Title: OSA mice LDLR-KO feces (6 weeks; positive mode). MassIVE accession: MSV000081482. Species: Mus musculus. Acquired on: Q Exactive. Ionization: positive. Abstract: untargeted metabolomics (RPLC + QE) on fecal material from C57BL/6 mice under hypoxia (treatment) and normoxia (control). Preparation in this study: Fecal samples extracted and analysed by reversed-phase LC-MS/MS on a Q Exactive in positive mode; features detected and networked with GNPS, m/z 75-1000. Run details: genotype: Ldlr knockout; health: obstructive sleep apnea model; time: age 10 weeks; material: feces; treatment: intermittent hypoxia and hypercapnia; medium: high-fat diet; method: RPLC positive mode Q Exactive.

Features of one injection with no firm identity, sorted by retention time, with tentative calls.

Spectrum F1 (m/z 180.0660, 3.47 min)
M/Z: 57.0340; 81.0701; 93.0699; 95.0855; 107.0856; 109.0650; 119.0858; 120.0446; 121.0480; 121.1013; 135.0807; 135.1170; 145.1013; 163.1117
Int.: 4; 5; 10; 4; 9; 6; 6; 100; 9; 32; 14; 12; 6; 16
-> Ion C9H10NO3+, likely [M+H]+ of C9H9NO3; structure open. Estimated probability 0.84.
Candidates for C9H9NO3 [M+H]+, with the chance of each: N-Acetylanthranilic acid, CC(=O)Nc1ccccc1C(=O)O 0.34; Methyl N-formylanthranilate, COC(=O)c1ccccc1NC=O 0.05; not listed 0.61
Peak assignments: m/z 57.0340 C3H5O+ (C6H5NO2 lost); m/z 81.0701 C6H9+ (C3HNO3 lost); m/z 93.0699 C7H9+ (C2HNO3 lost); m/z 109.0650 C7H9O+ (C2HNO2 lost); m/z 120.0446 C7H6NO+ (C2H4O2 lost)

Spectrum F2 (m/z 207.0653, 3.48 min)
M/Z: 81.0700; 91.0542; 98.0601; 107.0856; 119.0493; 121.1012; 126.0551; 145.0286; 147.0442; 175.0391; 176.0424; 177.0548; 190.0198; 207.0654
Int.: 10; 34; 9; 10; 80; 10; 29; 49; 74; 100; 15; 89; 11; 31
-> [M+H-H2O]+ of C11H12O5; a weak lead is Sinapic acid, COc1cc(C=CC(=O)O)cc(OC)c1O or something close to it. Estimated probability 0.59.
Candidates, with the chance of each: Sinapic acid, COc1cc(C=CC(=O)O)cc(OC)c1O as [M+H-H2O]+ 0.35; 4-methoxy-8h-[1,3]dioxolo[4,5-h]chromene, COc1cc2c(c3c1OCO3)OCC=C2 as [M+H]+ 0.04; not listed 0.61
Peak assignments: m/z 91.0542 C7H7+ (C4H4O4 lost); m/z 107.0856 C8H11+ (C3O4 lost); m/z 119.0493 C8H7O+ (C3H4O3 lost); m/z 145.0286 C9H5O2+ (C2H6O2 lost); m/z 147.0442 C9H7O2+ (C2H4O2 lost); m/z 175.0391 C10H7O3+ (CH4O lost); m/z 177.0548 C10H9O3+ (CH2O lost); m/z 207.0654 C11H11O4+ (precursor)

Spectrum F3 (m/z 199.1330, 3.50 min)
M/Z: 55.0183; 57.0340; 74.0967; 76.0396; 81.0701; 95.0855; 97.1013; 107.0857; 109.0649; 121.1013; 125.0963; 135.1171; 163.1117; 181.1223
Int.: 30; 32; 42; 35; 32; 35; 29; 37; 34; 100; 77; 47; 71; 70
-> Ion C11H19O3+, likely [M+H]+ of C11H18O3; structure open. Estimated probability 0.75.
Peak assignments: m/z 55.0183 C3H3O+ (C8H16O2 lost); m/z 57.0340 C3H5O+ (C8H14O2 lost); m/z 81.0701 C6H9+ (C5H10O3 lost); m/z 95.0855 C7H11+ (C4H8O3 lost); m/z 97.1013 C7H13+ (C4H6O3 lost); m/z 107.0857 C8H11+ (C3H8O3 lost); m/z 109.0649 C7H9O+ (C4H10O2 lost); m/z 125.0963 C8H13O+ (C3H6O2 lost); m/z 135.1171 C10H15+ (CH2O2 + H2O lost); m/z 163.1117 C11H15O+ (2 H2O lost); m/z 181.1223 C11H17O2+ (H2O lost)

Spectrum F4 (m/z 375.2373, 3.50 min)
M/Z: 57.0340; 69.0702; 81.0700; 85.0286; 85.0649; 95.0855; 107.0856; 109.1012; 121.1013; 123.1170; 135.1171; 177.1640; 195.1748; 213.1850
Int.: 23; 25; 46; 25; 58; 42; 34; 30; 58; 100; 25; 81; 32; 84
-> Neutral losses: C6H10O5 to 213.1850, C6H12O6 to 195.1748. Small ions: 135.1171 C10H15+, 123.1170 C9H15+, 109.1012 C8H13+, 107.0856 C8H11+, 95.0855 C7H11+, 85.0286 C4H5O2+, 81.0700 C6H9+, 69.0702 C5H9+, 57.0340 C3H5O+.

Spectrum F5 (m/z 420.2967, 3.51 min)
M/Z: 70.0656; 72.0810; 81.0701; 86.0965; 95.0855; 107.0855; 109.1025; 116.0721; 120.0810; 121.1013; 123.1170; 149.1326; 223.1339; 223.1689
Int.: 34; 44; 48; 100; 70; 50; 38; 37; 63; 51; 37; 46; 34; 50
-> Tentative formulas, best first: C21H42NO7+ (score 0.58, explains 91%). Assuming C21H42NO7+: main product ions: 223.1689 C14H23O2+, 223.1339 C13H19O3+, 149.1326 C11H17+, 123.1170 C9H15+, 109.1025 C8H13+, 107.0855 C8H11+, 95.0855 C7H11+, 81.0701 C6H9+.

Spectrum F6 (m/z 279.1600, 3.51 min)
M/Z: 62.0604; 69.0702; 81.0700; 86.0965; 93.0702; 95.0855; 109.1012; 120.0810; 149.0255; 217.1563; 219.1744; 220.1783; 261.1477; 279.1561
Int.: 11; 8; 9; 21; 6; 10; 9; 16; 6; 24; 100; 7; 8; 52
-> Small ions: 120.0810 C8H10N+, 109.1012 C8H13+, 95.0855 C7H11+, 93.0702 C7H9+, 86.0965 C5H12N+, 81.0700 C6H9+, 69.0702 C5H9+, 62.0604 C2H8NO+.

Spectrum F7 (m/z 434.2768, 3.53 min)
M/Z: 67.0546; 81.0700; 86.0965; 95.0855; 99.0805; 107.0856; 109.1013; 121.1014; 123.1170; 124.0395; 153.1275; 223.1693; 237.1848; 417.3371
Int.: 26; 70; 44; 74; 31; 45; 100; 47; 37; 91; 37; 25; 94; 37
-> Small ions: 123.1170 C9H15+, 109.1013 C8H13+, 107.0856 C8H11+, 95.0855 C7H11+, 86.0965 C5H12N+, 81.0700 C6H9+, 67.0546 C5H7+.

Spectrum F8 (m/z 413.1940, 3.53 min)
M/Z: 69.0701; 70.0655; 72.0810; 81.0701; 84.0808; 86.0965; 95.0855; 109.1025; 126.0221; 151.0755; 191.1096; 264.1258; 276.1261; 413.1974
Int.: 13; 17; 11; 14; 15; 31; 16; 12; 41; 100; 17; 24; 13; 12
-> Small ions: 109.1025 C8H13+, 95.0855 C7H11+, 86.0965 C5H12N+, 84.0808 C5H10N+, 81.0701 C6H9+, 72.0810 C4H10N+, 70.0655 C4H8N+, 69.0701 C5H9+.

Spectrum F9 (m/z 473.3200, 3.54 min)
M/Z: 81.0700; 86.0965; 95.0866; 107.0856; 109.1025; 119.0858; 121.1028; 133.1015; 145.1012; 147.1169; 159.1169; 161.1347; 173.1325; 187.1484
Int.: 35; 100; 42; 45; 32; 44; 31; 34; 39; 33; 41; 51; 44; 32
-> Small ions: 173.1325 C13H17+, 159.1169 C12H15+, 147.1169 C11H15+, 145.1012 C11H13+, 133.1015 C10H13+, 119.0858 C9H11+, 109.1025 C8H13+, 107.0856 C8H11+, 95.0866 C7H11+, 86.0965 C5H12N+, 81.0700 C6H9+.

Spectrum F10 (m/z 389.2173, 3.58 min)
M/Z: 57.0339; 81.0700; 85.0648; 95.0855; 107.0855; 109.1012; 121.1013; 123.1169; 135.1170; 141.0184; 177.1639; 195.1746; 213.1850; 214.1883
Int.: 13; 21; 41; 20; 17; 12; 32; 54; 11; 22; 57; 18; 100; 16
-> Ion C19H33O8+, likely [M+H]+ of C19H32O8; structure open. Estimated probability 0.81.
Peak assignments: m/z 57.0339 C3H5O+; m/z 81.0700 C6H9+; m/z 85.0648 C5H9O+; m/z 95.0855 C7H11+; m/z 107.0855 C8H11+; m/z 109.1012 C8H13+; m/z 123.1169 C9H15+; m/z 135.1170 C10H15+; m/z 141.0184 C6H5O4+; m/z 177.1639 C13H21+; m/z 195.1746 C13H23O+ (C6H10O7 lost); m/z 213.1850 C13H25O2+ (C6H8O6 lost)

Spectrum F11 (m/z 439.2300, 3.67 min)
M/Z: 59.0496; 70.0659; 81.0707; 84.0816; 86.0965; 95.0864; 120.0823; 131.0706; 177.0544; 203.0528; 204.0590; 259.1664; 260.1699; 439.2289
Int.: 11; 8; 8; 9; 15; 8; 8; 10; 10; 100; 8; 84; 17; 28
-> Neutral losses: C6H12O6 to 259.1664. Small ions: 95.0864 C7H11+, 86.0965 C5H12N+, 84.0816 C5H10N+, 81.0707 C6H9+, 70.0659 C4H8N+, 59.0496 C3H7O+.

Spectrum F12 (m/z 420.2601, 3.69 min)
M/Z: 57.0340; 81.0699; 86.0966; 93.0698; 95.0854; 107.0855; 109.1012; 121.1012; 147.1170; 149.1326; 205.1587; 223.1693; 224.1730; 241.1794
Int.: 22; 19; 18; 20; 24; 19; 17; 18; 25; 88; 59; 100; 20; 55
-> Ion C20H38NO8+, likely [M+NH4]+ of C20H34O8; structure open. Estimated probability 0.90.
Peak assignments: m/z 57.0340 C3H5O+; m/z 81.0699 C6H9+; m/z 93.0698 C7H9+; m/z 95.0854 C7H11+; m/z 107.0855 C8H11+; m/z 109.1012 C8H13+; m/z 147.1170 C11H15+; m/z 149.1326 C11H17+; m/z 205.1587 C14H21O+; m/z 223.1693 C14H23O2+ (C6H15NO6 lost); m/z 241.1794 C14H25O3+ (C6H13NO5 lost)

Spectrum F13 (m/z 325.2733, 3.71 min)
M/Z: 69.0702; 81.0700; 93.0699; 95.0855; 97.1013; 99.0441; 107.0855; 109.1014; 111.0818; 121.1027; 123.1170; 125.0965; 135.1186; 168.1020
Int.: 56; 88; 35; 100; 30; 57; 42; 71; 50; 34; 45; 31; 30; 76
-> Small ions: 123.1170 C9H15+, 111.0818 C7H11O+, 109.1014 C8H13+, 107.0855 C8H11+, 97.1013 C7H13+, 95.0855 C7H11+, 93.0699 C7H9+, 81.0700 C6H9+, 69.0702 C5H9+.

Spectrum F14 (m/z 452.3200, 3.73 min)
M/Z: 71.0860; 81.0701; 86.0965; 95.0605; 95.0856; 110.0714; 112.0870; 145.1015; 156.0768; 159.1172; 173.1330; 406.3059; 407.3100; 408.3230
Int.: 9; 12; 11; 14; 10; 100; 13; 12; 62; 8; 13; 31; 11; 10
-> Small ions: 173.1330 C13H17+, 159.1172 C12H15+, 145.1015 C11H13+, 95.0856 C7H11+, 95.0605 C5H7N2+, 86.0965 C5H12N+, 81.0701 C6H9+, 71.0860 C5H11+.

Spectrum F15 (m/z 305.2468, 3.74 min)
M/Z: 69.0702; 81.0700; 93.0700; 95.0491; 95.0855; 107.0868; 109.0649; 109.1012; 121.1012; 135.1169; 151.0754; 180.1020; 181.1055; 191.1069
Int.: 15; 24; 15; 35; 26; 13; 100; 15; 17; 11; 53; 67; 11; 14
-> Best ion formula, uncertain: C20H33O2+. Estimated probability 0.85.
Peak assignments: m/z 69.0702 C5H9+; m/z 81.0700 C6H9+; m/z 93.0700 C7H9+; m/z 95.0491 C6H7O+; m/z 95.0855 C7H11+; m/z 107.0868 C8H11+ (C12H22O2 lost); m/z 109.0649 C7H9O+ (C13H24O lost); m/z 109.1012 C8H13+ (C12H20O2 lost); m/z 135.1169 C10H15+ (C10H18O2 lost); m/z 151.0754 C9H11O2+ (C11H22 lost); m/z 191.1069 C12H15O2+ (C8H18 lost)

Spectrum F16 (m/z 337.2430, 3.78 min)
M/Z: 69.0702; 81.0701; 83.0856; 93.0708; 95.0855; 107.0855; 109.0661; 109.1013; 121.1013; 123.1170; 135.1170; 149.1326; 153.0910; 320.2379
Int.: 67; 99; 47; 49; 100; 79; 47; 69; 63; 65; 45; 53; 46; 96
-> Small ions: 149.1326 C11H17+, 135.1170 C10H15+, 123.1170 C9H15+, 109.1013 C8H13+, 109.0661 C7H9O+, 107.0855 C8H11+, 95.0855 C7H11+, 93.0708 C7H9+, 83.0856 C6H11+, 81.0701 C6H9+, 69.0702 C5H9+.

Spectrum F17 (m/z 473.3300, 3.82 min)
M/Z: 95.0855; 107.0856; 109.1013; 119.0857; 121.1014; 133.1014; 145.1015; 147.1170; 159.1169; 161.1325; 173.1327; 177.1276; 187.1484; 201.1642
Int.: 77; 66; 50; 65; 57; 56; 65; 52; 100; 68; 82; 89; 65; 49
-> Small ions: 173.1327 C13H17+, 161.1325 C12H17+, 159.1169 C12H15+, 147.1170 C11H15+, 145.1015 C11H13+, 133.1014 C10H13+, 119.0857 C9H11+, 109.1013 C8H13+, 107.0856 C8H11+, 95.0855 C7H11+.

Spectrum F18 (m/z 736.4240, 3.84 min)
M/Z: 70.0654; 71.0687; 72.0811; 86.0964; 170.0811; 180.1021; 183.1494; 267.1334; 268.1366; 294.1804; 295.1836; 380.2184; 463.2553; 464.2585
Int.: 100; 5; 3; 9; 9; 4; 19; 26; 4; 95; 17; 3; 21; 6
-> Small ions: 86.0964 C5H12N+, 70.0654 C4H8N+.

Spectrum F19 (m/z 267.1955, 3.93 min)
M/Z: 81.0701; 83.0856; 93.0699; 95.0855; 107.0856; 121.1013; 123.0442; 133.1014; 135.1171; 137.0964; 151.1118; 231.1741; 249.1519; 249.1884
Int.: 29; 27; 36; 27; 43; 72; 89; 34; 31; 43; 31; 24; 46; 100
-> The ion is C16H27O3+. Estimated probability 0.99.
Peak assignments: m/z 81.0701 C6H9+ (C10H18O3 lost); m/z 83.0856 C6H11+ (C10H16O3 lost); m/z 93.0699 C7H9+ (C9H18O3 lost); m/z 95.0855 C7H11+ (C9H16O3 lost); m/z 107.0856 C8H11+ (C8H16O3 lost); m/z 123.0442 C7H7O2+ (C9H20O lost); m/z 133.1014 C10H13+ (C6H14O3 lost); m/z 135.1171 C10H15+ (C6H12O3 lost); m/z 137.0964 C9H13O+ (C7H14O2 lost); m/z 151.1118 C10H15O+ (C6H12O2 lost); m/z 231.1741 C16H23O+ (2 H2O lost)

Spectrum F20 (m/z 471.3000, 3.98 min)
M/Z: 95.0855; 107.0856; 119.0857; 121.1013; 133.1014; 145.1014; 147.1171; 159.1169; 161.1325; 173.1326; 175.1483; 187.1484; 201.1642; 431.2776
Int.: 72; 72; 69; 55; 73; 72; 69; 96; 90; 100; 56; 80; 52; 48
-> Small ions: 173.1326 C13H17+, 161.1325 C12H17+, 159.1169 C12H15+, 147.1171 C11H15+, 145.1014 C11H13+, 133.1014 C10H13+, 119.0857 C9H11+, 107.0856 C8H11+, 95.0855 C7H11+. Tentative formulas, best first: C31H39N2O2+ (score 0.15, explains 91%).

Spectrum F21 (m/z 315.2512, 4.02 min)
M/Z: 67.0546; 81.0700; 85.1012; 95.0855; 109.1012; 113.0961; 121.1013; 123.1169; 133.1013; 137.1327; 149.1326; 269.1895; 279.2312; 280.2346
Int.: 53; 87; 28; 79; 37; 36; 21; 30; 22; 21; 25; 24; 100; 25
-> Ion C18H35O4+, likely [M+H]+ of C18H34O4; structure open. Likely class: Fatty Acyls. Estimated probability 0.92.
Peak assignments: m/z 67.0546 C5H7+; m/z 81.0700 C6H9+; m/z 85.1012 C6H13+; m/z 95.0855 C7H11+; m/z 109.1012 C8H13+; m/z 113.0961 C7H13O+; m/z 123.1169 C9H15+ (C9H20O4 lost); m/z 133.1013 C10H13+ (C8H22O4 lost); m/z 137.1327 C10H17+ (C8H18O4 lost); m/z 149.1326 C11H17+ (C7H18O4 lost); m/z 279.2312 C18H31O2+ (2 H2O lost)

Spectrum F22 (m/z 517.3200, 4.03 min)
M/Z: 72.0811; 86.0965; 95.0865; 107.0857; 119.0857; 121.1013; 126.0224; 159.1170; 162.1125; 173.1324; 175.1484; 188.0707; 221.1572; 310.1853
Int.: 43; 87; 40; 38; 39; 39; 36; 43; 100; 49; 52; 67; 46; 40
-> Small ions: 173.1324 C13H17+, 159.1170 C12H15+, 119.0857 C9H11+, 107.0857 C8H11+, 95.0865 C7H11+, 86.0965 C5H12N+, 72.0811 C4H10N+.

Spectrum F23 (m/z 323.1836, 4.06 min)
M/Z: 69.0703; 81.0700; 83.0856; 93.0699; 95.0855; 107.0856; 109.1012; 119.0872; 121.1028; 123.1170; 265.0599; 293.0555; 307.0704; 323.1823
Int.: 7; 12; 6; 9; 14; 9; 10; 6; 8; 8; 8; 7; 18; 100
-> Ion C16H28NaO5+, likely [M+Na]+ of C16H28O5; structure open. This ion alone may not settle the call. Estimated probability 0.91.
Peak assignments: m/z 69.0703 C5H9+; m/z 81.0700 C6H9+; m/z 83.0856 C6H11+; m/z 93.0699 C7H9+; m/z 95.0855 C7H11+; m/z 107.0856 C8H11+; m/z 109.1012 C8H13+; m/z 123.1170 C9H15+; m/z 323.1823 C16H28NaO5+ (precursor)

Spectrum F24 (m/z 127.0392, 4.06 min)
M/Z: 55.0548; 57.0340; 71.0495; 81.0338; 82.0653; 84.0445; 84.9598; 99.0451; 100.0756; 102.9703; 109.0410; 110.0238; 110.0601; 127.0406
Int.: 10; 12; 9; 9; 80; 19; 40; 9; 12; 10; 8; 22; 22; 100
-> Neutral losses: CO to 99.0451, CH2O2 to 81.0338. Small ions: 99.0451 C5H7O2+, 57.0340 C3H5O+, 55.0548 C4H7+.

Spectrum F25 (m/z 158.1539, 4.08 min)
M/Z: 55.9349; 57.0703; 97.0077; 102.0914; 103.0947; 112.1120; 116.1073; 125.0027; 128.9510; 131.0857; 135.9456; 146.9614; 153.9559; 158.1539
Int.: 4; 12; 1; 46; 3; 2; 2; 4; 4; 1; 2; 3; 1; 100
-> Ion C9H20NO+, likely [M+H]+ of C9H19NO; structure open. Estimated probability 0.87.
Candidates for C9H19NO [M+H]+, with the chance of each: 3-methyl-N-(2-methylpropyl)butanamide, CC(C)CNC(=O)CC(C)C 0.06; N-(2-methylpropyl)pentanamide, CCCCC(=O)NCC(C)C 0.06; N,N-dibutylformamide, CCCCN(C=O)CCCC 0.05; not listed 0.83
Peak assignments: m/z 57.0703 C4H9+ (C5H11NO lost); m/z 102.0914 C5H12NO+ (C4H8 lost); m/z 158.1539 C9H20NO+ (precursor)

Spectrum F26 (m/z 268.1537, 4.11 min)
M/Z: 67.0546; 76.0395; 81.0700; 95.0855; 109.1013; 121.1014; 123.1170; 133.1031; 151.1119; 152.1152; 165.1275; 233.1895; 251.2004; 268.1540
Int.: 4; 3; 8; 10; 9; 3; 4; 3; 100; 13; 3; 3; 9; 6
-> Small ions: 109.1013 C8H13+, 95.0855 C7H11+, 81.0700 C6H9+. Tentative formulas, best first: C14H22NO4+ (score 0.28, explains 77%).

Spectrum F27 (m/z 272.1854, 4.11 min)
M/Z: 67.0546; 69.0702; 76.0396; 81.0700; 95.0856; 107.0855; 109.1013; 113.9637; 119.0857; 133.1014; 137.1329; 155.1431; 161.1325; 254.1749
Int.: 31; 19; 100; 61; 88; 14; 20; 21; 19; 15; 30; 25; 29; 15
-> Tentatively the lipid FA 12:1;O amide of glycine (C14H25NO4, [M+H]+). Estimated probability 0.63.
Peak assignments: m/z 67.0546 C5H7+; m/z 69.0702 C5H9+; m/z 76.0396 C2H6NO2+ (C12H20O2 lost); m/z 81.0700 C6H9+ (C8H17NO4 lost); m/z 95.0856 C7H11+ (C7H15NO4 lost); m/z 107.0855 C8H11+ (C6H15NO4 lost); m/z 109.1013 C8H13+ (C6H13NO4 lost); m/z 119.0857 C9H11+ (C5H15NO4 lost); m/z 133.1014 C10H13+ (C4H13NO4 lost); m/z 137.1329 C10H17+ (C4H9NO4 lost); m/z 155.1431 C10H19O+ (C4H7NO3 lost); m/z 161.1325 C12H17+ (C2H9NO4 lost); m/z 254.1749 C14H24NO3+ (H2O lost)

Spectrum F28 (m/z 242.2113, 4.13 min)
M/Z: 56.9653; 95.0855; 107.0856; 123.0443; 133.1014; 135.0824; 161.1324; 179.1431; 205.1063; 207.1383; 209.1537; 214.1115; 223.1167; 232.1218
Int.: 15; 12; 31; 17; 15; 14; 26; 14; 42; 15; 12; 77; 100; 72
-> Best ion formula, uncertain: C14H28NO2+. Some main peaks are unassigned, so the spectrum may be mixed.

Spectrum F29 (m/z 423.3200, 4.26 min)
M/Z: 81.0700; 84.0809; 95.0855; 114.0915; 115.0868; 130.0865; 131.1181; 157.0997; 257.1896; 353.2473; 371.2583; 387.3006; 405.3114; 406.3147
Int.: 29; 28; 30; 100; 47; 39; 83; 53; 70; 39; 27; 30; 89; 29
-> Ion C24H43N2O4+, likely [M+H]+ of C24H42N2O4; structure open. Estimated probability 0.85.
Peak assignments: m/z 81.0700 C6H9+; m/z 84.0809 C5H10N+; m/z 95.0855 C7H11+; m/z 114.0915 C6H12NO+; m/z 115.0868 C5H11N2O+; m/z 130.0865 C6H12NO2+; m/z 131.1181 C6H15N2O+; m/z 387.3006 C24H39N2O2+ (2 H2O lost); m/z 405.3114 C24H41N2O3+ (H2O lost)
